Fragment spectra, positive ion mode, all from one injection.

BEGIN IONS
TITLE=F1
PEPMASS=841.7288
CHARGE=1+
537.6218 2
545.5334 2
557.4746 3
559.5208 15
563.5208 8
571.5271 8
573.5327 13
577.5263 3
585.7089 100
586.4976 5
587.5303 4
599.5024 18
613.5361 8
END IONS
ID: Ion formula C52H98NaO6+; adduct and structure open. This scan alone may not settle the call. tR 28.0 min.

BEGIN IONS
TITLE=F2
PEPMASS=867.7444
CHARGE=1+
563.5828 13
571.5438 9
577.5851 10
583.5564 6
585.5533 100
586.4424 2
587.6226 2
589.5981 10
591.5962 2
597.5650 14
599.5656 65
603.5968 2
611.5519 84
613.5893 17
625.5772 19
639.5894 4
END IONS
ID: Ion formula C54H100NaO6+; adduct and structure open. This scan alone may not settle the call. tR 28.1 min.

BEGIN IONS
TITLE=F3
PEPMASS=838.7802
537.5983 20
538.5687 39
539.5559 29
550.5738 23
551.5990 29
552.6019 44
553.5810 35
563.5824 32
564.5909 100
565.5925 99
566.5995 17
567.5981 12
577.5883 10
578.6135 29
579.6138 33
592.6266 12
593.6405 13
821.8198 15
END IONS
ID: Ion formula probably C52H102NO6+. The selected precursor is its M+2 isotope peak. tR 28.1 min.

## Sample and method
Species: Homo sapiens
Instrument: LTQ Orbitrap Velos
Preparation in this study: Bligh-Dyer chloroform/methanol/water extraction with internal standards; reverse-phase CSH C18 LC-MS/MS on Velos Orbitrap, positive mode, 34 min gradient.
Sample: treatment: viral protein S plasmid; strain: HEK293T; time: 48 h; material: cells
Project: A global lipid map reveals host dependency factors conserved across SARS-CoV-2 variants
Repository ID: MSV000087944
